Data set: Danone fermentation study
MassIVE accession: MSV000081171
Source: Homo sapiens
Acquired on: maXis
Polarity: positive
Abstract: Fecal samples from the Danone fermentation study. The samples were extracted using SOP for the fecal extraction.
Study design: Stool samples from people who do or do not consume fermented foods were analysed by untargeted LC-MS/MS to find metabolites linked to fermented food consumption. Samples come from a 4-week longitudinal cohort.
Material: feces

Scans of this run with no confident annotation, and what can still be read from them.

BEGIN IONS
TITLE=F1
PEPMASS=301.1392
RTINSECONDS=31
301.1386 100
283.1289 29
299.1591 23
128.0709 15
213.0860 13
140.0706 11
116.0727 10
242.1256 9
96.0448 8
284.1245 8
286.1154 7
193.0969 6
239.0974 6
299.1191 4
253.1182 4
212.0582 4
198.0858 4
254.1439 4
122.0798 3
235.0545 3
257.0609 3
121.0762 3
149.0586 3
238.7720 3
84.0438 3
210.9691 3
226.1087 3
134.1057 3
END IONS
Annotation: C13H21N2O6+; most likely C13H20N2O6 as [M+H]+. No structure assigned. Class: Carboxylic acids and derivatives. This scan alone may not settle the call. Estimated probability 0.70.
Candidates for C13H20N2O6 [M+H]+, with the chance of each: O=C(O)C1CCCN1C(=O)C1CCC(=O)N1CC(O)CO (in silico) (11%); none of these (89%)
Assigned peaks: m/z 84.0438 C4H6NO+; m/z 96.0448 C5H6NO+; m/z 121.0762 C7H9N2+; m/z 122.0798 C4H12NO3+; m/z 128.0709 C6H10NO2+; m/z 140.0706 C7H10NO2+; m/z 149.0586 C9H9O2+; m/z 193.0969 C10H13N2O2+; m/z 213.0860 C9H13N2O4+; m/z 242.1256 C11H18N2O4+•; m/z 253.1182 C12H17N2O4+; m/z 283.1289 C13H19N2O5+; m/z 286.1154 C12H18N2O6+•; m/z 301.1386 precursor

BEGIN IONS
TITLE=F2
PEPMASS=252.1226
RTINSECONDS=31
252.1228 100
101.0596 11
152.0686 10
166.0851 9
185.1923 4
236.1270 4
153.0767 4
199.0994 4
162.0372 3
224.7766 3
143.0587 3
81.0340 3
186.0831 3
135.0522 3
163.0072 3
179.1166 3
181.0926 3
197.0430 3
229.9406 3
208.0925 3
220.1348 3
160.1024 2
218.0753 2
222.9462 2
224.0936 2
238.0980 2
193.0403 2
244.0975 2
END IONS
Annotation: Tentative composition C13H18NO4+.

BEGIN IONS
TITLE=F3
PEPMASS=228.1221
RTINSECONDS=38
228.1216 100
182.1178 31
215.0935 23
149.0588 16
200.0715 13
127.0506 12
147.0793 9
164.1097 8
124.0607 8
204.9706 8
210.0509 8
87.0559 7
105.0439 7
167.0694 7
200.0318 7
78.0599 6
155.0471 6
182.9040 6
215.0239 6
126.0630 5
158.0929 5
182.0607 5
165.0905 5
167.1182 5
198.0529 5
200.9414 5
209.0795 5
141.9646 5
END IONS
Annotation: Tentative composition C11H18NO4+.

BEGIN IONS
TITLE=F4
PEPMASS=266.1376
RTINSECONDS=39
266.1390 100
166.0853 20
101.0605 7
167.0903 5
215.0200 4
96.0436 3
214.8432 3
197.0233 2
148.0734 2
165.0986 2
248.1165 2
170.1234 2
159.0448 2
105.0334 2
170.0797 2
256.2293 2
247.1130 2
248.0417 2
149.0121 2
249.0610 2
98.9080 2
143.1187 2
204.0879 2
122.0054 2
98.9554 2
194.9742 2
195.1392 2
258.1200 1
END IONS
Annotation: Tentative composition C14H20NO4+. This scan alone may not settle the call. Estimated probability 0.74.
Assigned peaks: m/z 96.0436 C5H6NO+; m/z 105.0334 C7H5O+; m/z 166.0853 C9H12NO2+; m/z 170.0797 C8H12NO3+; m/z 266.1390 precursor

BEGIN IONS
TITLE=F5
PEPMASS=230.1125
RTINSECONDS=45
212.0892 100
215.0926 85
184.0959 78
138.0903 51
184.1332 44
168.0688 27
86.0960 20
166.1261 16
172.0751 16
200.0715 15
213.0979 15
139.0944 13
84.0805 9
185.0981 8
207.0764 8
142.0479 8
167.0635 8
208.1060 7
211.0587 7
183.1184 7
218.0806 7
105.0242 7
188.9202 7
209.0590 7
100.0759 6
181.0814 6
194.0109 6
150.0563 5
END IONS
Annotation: Small ions: 100.0759 C5H10NO+, 86.0960 C5H12N+, 84.0805 C5H10N+. No formula scored well. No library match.

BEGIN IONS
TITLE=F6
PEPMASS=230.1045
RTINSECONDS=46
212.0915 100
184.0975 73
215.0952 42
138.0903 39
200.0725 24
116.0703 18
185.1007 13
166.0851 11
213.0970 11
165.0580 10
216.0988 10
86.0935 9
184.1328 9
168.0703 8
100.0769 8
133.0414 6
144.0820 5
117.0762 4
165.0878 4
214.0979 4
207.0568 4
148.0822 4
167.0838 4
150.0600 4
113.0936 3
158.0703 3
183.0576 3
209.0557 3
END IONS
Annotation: Losses from the precursor: CH2O2 to 184.0975. No formula scored well. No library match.

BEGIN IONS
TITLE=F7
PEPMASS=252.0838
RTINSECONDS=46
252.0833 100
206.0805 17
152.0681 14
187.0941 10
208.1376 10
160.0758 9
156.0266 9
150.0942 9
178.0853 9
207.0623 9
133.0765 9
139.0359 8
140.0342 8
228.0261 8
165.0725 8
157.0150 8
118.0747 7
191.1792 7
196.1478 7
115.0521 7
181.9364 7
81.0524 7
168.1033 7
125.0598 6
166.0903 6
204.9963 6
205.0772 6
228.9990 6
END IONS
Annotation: Composition C10H15NNaO5+; not identified further. Another ion of the same compound would help confirm this.

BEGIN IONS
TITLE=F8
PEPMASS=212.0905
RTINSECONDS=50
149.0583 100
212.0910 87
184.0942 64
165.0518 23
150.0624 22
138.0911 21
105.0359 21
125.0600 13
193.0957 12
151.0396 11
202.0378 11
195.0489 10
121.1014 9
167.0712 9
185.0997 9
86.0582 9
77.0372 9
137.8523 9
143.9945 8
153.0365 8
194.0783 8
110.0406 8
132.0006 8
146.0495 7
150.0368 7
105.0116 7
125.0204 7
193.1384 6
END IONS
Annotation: Tentative composition C10H14NO4+. This scan alone may not settle the call.

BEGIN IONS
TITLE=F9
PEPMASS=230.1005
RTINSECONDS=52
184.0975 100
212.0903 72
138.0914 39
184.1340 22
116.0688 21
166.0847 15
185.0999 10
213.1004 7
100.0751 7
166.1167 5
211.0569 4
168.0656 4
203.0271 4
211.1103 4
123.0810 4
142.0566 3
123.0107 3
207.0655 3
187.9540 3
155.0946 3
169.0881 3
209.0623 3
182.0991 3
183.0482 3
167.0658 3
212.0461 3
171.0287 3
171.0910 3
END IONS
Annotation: Losses from the precursor: H2O to 212.0903, CH2O2 + H2O to 166.0847. Small ions: 138.0914 C8H12NO+. No formula scored well. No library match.

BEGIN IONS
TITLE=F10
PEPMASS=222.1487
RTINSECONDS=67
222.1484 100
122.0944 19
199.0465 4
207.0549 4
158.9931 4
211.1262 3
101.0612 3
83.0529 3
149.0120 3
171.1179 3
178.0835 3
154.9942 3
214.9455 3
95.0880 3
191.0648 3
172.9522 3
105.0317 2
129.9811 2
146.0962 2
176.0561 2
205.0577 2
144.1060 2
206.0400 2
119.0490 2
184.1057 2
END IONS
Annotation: Tentative composition C13H20NO2+.

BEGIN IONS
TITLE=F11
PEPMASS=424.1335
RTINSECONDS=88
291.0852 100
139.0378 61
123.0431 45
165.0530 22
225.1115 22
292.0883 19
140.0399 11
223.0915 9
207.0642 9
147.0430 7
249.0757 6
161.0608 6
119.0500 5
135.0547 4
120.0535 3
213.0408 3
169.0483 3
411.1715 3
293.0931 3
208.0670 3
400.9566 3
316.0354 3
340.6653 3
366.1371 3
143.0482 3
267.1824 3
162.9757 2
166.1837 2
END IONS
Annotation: Tentatively Oc1ccc(C2Oc3cc(OC4OCC(O)C(O)C4O)cc(O)c3CC2O)cc1O or a related isomer (C20H22O10, [M+H]+). What was isolated is the M+1 isotope of that ion. Estimated probability 0.63.

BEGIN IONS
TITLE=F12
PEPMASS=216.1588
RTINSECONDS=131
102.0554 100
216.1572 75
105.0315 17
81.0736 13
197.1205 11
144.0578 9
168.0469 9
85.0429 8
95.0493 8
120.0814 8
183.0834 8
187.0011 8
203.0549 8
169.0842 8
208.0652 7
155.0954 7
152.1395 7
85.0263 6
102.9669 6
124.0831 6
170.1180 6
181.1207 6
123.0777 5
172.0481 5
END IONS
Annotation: Small ions: 102.0554 C4H8NO2+. No formula scored well. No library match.

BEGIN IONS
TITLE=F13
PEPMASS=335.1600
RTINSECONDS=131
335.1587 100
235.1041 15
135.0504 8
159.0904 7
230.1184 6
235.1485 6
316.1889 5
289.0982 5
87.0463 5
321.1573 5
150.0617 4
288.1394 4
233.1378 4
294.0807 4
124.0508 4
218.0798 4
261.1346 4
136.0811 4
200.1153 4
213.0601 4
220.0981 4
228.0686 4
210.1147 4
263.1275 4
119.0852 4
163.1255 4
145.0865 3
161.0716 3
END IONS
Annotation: Small ions: 159.0904 C10H11N2+, 119.0852 C9H11+. No formula scored well. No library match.

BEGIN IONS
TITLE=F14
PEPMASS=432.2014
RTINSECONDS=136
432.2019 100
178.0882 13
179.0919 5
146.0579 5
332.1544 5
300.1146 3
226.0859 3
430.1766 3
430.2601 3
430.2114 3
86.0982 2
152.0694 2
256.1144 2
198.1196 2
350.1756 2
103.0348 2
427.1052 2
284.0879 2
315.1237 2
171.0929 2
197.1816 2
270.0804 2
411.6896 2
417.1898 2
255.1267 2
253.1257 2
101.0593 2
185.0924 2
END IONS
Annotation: Tentative composition C23H30NO7+. Another ion of the same compound would help confirm this.

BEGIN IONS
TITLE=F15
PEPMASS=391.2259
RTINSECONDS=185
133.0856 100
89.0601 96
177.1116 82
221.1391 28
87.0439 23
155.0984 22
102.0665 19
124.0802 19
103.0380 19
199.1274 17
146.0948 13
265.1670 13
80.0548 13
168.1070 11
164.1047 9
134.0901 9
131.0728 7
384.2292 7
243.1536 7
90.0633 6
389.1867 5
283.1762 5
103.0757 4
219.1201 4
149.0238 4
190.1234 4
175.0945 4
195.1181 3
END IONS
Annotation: Probably not a sample metabolite as such: magnesium adduct ion, MgC14H36N2O7Na+. Estimated probability 0.58.

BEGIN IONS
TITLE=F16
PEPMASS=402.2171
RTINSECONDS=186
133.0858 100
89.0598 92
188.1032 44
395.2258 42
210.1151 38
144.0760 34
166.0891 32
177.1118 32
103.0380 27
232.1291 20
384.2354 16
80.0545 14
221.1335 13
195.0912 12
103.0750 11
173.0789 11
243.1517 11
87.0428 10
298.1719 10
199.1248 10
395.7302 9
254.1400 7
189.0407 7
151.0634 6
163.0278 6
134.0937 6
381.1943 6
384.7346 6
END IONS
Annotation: Probably not a sample metabolite as such: magnesium adduct ion, MgC12H34N4O9+. Estimated probability 0.68.

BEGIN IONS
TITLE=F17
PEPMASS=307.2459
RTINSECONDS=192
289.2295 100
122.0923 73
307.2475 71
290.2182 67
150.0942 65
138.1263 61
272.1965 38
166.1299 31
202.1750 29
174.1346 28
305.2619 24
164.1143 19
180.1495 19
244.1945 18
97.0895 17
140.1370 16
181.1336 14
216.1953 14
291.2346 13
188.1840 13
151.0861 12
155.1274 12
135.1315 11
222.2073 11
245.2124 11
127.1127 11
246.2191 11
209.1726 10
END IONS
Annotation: Losses from the precursor: NH3 to 290.2182. No formula scored well. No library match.

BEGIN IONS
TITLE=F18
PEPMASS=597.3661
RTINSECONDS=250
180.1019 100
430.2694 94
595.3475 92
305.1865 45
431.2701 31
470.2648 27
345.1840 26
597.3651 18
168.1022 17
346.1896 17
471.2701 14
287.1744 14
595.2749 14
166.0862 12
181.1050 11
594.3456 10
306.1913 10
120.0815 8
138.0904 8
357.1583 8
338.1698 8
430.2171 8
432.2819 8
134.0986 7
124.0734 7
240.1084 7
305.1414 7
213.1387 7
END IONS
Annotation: Tentatively Stercobilinogen, CCC1C(=O)NC(Cc2[nH]c(Cc3[nH]c(CC4NC(=O)C(C)C4CC)c(C)c3CCC(=O)O)c(CCC(=O)O)c2C)C1C (C33H48N4O6, [M+H]+). Estimated probability 0.67.
Candidates for C33H48N4O6 [M+H]+, with the chance of each: Stercobilinogen, CCC1C(=O)NC(Cc2[nH]c(Cc3[nH]c(CC4NC(=O)C(C)C4CC)c(C)c3CCC(=O)O)c(CCC(=O)O)c2C)C1C (67%); none of these (33%)
Assigned peaks: m/z 138.0904 C8H12NO+; m/z 166.0862 C9H12NO2+; m/z 168.1022 C9H14NO2+; m/z 180.1019 C10H14NO2+; m/z 213.1387 C14H17N2+; m/z 287.1744 C17H23N2O2+; m/z 305.1865 C17H25N2O3+; m/z 338.1698 C16H24N3O5+; m/z 345.1840 C24H25O2+; m/z 346.1896 C22H24N3O+; m/z 430.2694 C24H36N3O4+; m/z 597.3651 precursor

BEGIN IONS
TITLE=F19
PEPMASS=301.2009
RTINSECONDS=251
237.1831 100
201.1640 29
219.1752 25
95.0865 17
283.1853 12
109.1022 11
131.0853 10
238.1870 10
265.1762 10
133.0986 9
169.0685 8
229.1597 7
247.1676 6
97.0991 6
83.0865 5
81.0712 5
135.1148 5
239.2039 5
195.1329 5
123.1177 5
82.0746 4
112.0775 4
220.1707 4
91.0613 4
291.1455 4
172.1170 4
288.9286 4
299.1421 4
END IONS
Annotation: Losses from the precursor: CH2O2 + H2O to 237.1831. Tentative formulas, best first: C16H29O5+ 0.24. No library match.
